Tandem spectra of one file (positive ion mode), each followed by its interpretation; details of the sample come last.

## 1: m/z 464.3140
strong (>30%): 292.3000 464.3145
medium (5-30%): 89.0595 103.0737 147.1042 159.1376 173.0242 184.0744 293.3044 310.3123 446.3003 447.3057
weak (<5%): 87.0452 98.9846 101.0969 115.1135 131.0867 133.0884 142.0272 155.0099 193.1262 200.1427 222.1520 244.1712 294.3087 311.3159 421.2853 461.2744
Tentatively the lipid LPE O-18:2 (C23H46NO6P, [M+H]+). Confidence 0.56. Retention time: 8.3 min.
Peak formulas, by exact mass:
  m/z 98.9846 H4O4P+
  m/z 101.0969 C6H13O+
  m/z 142.0272 C2H9NO4P+
  m/z 147.1042 C10H13N+•
  m/z 155.0099 C3H8O5P+
  m/z 159.1376 C9H19O2+
  m/z 200.1427 C14H18N+
  m/z 292.3000 C20H38N+
  m/z 464.3145 precursor

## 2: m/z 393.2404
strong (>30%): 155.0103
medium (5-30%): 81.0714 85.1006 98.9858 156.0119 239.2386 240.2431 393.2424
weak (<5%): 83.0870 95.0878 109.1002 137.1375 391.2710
Ion formula probably C19H38O6P+. This scan alone may not settle the call. Confidence 0.83. Retention time: 8.4 min.
Peak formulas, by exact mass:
  m/z 85.1006 C6H13+
  m/z 155.0103 C3H8O5P+
  m/z 393.2424 precursor

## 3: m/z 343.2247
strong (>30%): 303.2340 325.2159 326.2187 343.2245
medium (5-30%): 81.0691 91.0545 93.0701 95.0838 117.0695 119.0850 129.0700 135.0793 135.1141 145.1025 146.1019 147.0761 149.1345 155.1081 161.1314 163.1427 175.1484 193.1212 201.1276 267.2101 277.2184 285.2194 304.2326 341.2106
Likely formula C20H32O3 ([M+Na]+, ion C20H32NaO3+). Retention time: 8.4 min.

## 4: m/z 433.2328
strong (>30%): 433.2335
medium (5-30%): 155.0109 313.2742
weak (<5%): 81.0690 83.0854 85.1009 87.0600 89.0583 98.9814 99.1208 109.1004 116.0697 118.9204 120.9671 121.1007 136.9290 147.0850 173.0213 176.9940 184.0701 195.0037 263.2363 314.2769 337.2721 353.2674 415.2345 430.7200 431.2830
The ion is C19H39NaO7P+. Retention time: 8.5 min.

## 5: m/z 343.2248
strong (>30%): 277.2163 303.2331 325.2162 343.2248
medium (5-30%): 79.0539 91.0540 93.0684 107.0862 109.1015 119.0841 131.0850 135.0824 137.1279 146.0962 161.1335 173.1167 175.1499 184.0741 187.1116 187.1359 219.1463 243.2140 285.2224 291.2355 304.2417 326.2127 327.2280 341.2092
Likely formula C20H32O3 ([M+Na]+, ion C20H32NaO3+). Retention time: 8.3 min.

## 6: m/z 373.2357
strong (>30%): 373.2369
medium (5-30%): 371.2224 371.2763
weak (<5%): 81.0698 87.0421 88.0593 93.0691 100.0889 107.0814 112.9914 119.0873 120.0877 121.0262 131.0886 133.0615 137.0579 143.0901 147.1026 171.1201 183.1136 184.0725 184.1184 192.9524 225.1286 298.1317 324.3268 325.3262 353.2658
Ion formula probably C21H34NaO4+. This scan alone may not settle the call. Retention time: 8.4 min.

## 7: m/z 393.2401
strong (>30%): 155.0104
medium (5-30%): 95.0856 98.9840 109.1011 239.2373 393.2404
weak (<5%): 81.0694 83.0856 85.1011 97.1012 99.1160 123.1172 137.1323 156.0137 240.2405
Ion formula probably C19H38O6P+. Confidence 0.86. Retention time: 8.5 min.
Structure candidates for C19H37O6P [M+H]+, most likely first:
  0.44 CPA(16:0/0:0), CCCCCCCCCCCCCCCC(=O)OCC1COP(=O)(O)O1
  0.56 not listed
Peak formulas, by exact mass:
  m/z 85.1011 C6H13+
  m/z 95.0856 C7H11+
  m/z 98.9840 H4O4P+
  m/z 109.1011 C8H13+
  m/z 155.0104 C3H8O5P+
  m/z 239.2373 C16H31O+
  m/z 393.2404 precursor

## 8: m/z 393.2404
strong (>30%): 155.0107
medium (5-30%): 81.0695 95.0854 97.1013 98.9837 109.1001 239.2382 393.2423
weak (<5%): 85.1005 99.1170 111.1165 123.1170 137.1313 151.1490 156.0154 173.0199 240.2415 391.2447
Ion formula probably C19H38O6P+. Confidence 0.86. Retention time: 8.4 min.
Structure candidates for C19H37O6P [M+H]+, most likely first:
  0.44 CPA(16:0/0:0), CCCCCCCCCCCCCCCC(=O)OCC1COP(=O)(O)O1
  0.56 not listed
Peak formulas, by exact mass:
  m/z 81.0695 C6H9+
  m/z 95.0854 C7H11+
  m/z 97.1013 C7H13+
  m/z 98.9837 H4O4P+
  m/z 123.1170 C9H15+
  m/z 155.0107 C3H8O5P+
  m/z 393.2423 precursor

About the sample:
Source: Homo sapiens
Instrument: maXis 4G
Study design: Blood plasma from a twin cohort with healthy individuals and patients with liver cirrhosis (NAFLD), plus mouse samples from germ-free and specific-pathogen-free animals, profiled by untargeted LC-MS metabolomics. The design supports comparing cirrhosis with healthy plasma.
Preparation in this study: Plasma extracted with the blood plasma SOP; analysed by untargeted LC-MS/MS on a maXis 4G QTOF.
Clinical group: healthy
Material: blood plasma
Dataset: Nobel twin study blood plasma
Accession: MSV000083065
